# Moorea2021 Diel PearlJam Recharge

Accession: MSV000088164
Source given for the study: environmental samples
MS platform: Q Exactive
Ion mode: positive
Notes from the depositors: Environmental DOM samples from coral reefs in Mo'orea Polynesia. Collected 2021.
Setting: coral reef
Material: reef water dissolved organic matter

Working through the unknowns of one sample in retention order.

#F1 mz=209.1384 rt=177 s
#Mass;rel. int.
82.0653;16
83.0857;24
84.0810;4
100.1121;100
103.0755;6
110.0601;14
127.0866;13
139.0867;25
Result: The ion is C9H21O5+. Much of the strong signal is not assigned to this ion.

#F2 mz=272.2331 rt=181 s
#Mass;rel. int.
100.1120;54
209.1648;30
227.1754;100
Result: Ion formula probably C14H30N3O2+. This scan alone may not settle the call. Estimated probability 0.70.
Peak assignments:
227.1754 C12H23N2O2+ (C2H7N lost)
209.1648 C12H21N2O+ (C2H9NO lost)
100.1120 C6H14N+

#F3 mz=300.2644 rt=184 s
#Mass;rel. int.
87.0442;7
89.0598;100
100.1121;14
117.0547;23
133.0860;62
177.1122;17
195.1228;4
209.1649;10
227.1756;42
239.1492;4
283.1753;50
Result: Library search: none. Formula: undetermined. Low-mass fragments fit 100.1121 C6H14N+, 89.0598 C4H9O2+, 87.0442 C4H7O2+. Often a marker: 89.0598 (polyethylene glycol unit); isomers are possible.

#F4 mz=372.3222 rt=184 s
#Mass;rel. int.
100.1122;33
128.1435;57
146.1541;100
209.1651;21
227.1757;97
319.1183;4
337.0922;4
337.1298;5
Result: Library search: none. Ranked ion formulas (unconfirmed): C20H42N3O3+, score 0.56. If right, neutral C20H41N3O3, [M+H]+. Under C20H42N3O3+: fragment formulas: 227.1757 C12H23N2O2+, 146.1541 C8H20NO+, 128.1435 C8H18N+, 100.1122 C6H14N+.

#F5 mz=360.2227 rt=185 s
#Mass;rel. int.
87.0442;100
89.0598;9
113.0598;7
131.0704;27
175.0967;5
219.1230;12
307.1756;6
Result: Ion formula probably C14H34NO9+. This ion alone may not settle the call. Estimated probability 0.85.
Peak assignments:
307.1756 C14H27O7+ (2 H2O + NH3 lost)
175.0967 C8H15O4+
131.0704 C6H11O3+
113.0598 C6H9O2+
89.0598 C4H9O2+
87.0442 C4H7O2+

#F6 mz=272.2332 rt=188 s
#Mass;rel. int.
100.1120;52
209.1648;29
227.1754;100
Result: Ion formula probably C14H30N3O2+. This scan alone may not settle the call. Estimated probability 0.73.
Peak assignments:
227.1754 C12H23N2O2+ (C2H7N lost)
209.1648 C12H21N2O+ (C2H9NO lost)
100.1120 C6H14N+

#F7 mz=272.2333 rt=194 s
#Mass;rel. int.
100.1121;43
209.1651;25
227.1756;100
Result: Ion formula probably C14H30N3O2+. This scan alone may not settle the call. Estimated probability 0.72.
Peak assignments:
227.1756 C12H23N2O2+ (C2H7N lost)
209.1651 C12H21N2O+ (C2H9NO lost)
100.1121 C6H14N+

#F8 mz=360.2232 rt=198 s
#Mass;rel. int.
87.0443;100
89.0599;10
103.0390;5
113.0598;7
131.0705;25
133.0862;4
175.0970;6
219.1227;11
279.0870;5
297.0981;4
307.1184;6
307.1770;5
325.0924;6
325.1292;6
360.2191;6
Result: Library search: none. Formula: undetermined. Low-mass fragments fit 131.0705 C6H11O3+, 113.0598 C6H9O2+, 89.0599 C4H9O2+, 87.0443 C4H7O2+.

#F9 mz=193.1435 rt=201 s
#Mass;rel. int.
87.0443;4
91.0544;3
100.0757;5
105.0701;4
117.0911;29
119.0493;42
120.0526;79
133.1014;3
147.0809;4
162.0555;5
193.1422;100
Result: The ion is C9H21O4+. This scan alone may not settle the call.

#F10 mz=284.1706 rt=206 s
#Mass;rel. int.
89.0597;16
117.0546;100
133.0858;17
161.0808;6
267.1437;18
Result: [M+NH4]+ of C11H22O7; best candidate, uncertain: COC(=O)COCCOCCOCCOCCO. Class: Carboxylic acids and derivatives. Estimated probability 0.69.
Chance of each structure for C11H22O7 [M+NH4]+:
COC(=O)COCCOCCOCCOCCO, p=69%
not listed, p=31%
Peak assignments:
267.1437 C11H23O7+ (NH3 lost)
133.0858 C6H13O3+
117.0546 C5H9O3+
89.0597 C4H9O2+

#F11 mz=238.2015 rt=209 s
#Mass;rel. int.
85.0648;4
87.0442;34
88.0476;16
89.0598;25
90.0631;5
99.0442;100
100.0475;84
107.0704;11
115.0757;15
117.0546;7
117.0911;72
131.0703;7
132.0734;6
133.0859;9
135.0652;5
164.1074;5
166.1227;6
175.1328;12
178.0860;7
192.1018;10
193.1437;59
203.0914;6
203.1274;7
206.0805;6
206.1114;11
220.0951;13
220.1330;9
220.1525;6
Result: Ion C11H28NO4+, likely [M+NH4]+ of C11H24O4; structure open. This scan alone may not settle the call. Estimated probability 0.81.
Peak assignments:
193.1437 C9H21O4+ (C2H7N lost)
175.1328 C9H19O3+ (C2H9NO lost)
117.0911 C6H13O2+
117.0546 C5H9O3+
115.0757 C6H11O2+
107.0704 C4H11O3+
99.0442 C5H7O2+
89.0598 C4H9O2+
87.0442 C4H7O2+
85.0648 C5H9O+

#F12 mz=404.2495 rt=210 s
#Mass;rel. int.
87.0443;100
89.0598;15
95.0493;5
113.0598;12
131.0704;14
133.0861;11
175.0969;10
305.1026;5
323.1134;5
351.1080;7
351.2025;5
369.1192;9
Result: Ion formula probably C16H38NO10+. This ion alone may not settle the call. Estimated probability 0.67.
Peak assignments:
351.2025 C16H31O8+ (2 H2O + NH3 lost)
175.0969 C8H15O4+
133.0861 C6H13O3+
131.0704 C6H11O3+
113.0598 C6H9O2+
95.0493 C6H7O+
89.0598 C4H9O2+
87.0443 C4H7O2+

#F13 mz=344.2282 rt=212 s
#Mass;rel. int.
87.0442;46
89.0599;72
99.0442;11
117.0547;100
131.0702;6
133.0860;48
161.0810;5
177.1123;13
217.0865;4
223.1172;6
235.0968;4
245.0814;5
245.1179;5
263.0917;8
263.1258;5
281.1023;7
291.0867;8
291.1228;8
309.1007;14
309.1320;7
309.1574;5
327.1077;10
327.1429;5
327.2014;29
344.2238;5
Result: [M+NH4]+ of C14H30O8; best candidate, uncertain: heptaethylene glycol, OCCOCCOCCOCCOCCOCCOCCO. Estimated probability 0.52.
Chance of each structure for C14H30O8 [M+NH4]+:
heptaethylene glycol, OCCOCCOCCOCCOCCOCCOCCO, p=52%
not listed, p=48%
Peak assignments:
327.2014 C14H31O8+ (NH3 lost)
177.1123 C8H17O4+
161.0810 C7H13O4+
133.0860 C6H13O3+
131.0702 C6H11O3+
117.0547 C5H9O3+
99.0442 C5H7O2+
89.0599 C4H9O2+
87.0442 C4H7O2+

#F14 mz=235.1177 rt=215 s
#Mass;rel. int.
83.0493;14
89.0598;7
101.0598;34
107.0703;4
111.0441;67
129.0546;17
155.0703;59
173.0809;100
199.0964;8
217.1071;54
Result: [M+H]+ of C10H18O6; best candidate, uncertain: 6-[2-(2-hydroxyethoxy)ethoxy]-6-oxohexanoic acid, O=C(O)CCCCC(=O)OCCOCCO. Class: Hydroxy acids and derivatives. Estimated probability 0.53.
Chance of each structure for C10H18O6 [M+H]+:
6-[2-(2-hydroxyethoxy)ethoxy]-6-oxohexanoic acid, O=C(O)CCCCC(=O)OCCOCCO, p=53%
bis(2-hydroxyethyl) hexanedioate, O=C(CCCCC(=O)OCCO)OCCO, p=18%
not listed, p=29%
Peak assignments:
217.1071 C10H17O5+ (H2O lost)
199.0964 C10H15O4+ (2 H2O lost)
173.0809 C8H13O4+ (C2H6O2 lost)
155.0703 C8H11O3+ (C2H8O3 lost)
129.0546 C6H9O3+
111.0441 C6H7O2+
107.0703 C4H11O3+
101.0598 C5H9O2+
89.0598 C4H9O2+
83.0493 C5H7O+

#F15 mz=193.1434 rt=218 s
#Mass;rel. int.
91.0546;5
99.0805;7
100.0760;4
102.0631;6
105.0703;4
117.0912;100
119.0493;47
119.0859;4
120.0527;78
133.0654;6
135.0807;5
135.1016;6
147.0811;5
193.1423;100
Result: Ion C9H21O4+, likely [M+H]+ of C9H20O4; structure open.

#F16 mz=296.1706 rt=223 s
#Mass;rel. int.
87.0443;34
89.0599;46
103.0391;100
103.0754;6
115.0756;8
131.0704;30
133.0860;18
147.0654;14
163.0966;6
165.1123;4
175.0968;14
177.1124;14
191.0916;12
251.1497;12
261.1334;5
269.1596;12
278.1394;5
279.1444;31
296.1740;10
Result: [M+NH4]+ of C12H22O7; best candidate, uncertain: 1,4,7,10,13,16-hexaoxacyclooctadecan-2-one, O=C1COCCOCCOCCOCCOCCO1. Estimated probability 0.66.
Chance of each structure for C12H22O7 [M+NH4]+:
1,4,7,10,13,16-hexaoxacyclooctadecan-2-one, O=C1COCCOCCOCCOCCOCCO1, p=66%
not listed, p=34%
Peak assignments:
296.1740 precursor
279.1444 C12H23O7+ (NH3 lost)
269.1596 C11H25O7+ (HCN lost)
261.1334 C12H21O6+ (H2O + NH3 lost)
251.1497 C11H23O6+ (CH3NO lost)
191.0916 C8H15O5+
177.1124 C8H17O4+
175.0968 C8H15O4+
165.1123 C7H17O4+
163.0966 C7H15O4+
147.0654 C6H11O4+
133.0860 C6H13O3+
131.0704 C6H11O3+
115.0756 C6H11O2+
103.0754 C5H11O2+
103.0391 C4H7O3+
89.0599 C4H9O2+
87.0443 C4H7O2+

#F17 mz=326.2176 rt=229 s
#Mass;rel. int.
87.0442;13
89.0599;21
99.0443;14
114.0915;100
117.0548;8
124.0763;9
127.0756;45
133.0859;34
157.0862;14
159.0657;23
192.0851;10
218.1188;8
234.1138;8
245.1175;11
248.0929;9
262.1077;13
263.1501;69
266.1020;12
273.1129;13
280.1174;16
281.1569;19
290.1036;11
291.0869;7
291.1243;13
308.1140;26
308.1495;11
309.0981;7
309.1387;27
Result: Ion formula probably C14H32NO7+. Estimated probability 0.56.
Peak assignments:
263.1501 C12H23O6+ (C2H9NO lost)
159.0657 C7H11O4+
157.0862 C8H13O3+
133.0859 C6H13O3+
127.0756 C7H11O2+
124.0763 C7H10NO+
117.0548 C5H9O3+
114.0915 C6H12NO+
99.0443 C5H7O2+
89.0599 C4H9O2+
87.0442 C4H7O2+

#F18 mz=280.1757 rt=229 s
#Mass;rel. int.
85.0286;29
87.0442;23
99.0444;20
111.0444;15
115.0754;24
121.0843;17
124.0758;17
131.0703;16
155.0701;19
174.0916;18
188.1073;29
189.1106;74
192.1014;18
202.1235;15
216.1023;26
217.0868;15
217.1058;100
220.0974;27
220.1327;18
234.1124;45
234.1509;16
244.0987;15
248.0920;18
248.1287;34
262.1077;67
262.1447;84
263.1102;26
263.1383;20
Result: The ion is C12H26NO6+. This scan alone may not settle the call.

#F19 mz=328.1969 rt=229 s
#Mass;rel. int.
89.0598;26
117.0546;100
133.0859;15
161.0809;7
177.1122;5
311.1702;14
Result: Likely COC(=O)COCCOCCOCCOCCOCCO (C13H26O8, [M+NH4]+). Class: Carboxylic acids and derivatives. Estimated probability 0.73.
Chance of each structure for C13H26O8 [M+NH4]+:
COC(=O)COCCOCCOCCOCCOCCO, p=73%
not listed, p=27%
Peak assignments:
311.1702 C13H27O8+ (NH3 lost)
177.1122 C8H17O4+
161.0809 C7H13O4+
133.0859 C6H13O3+
117.0546 C5H9O3+
89.0598 C4H9O2+
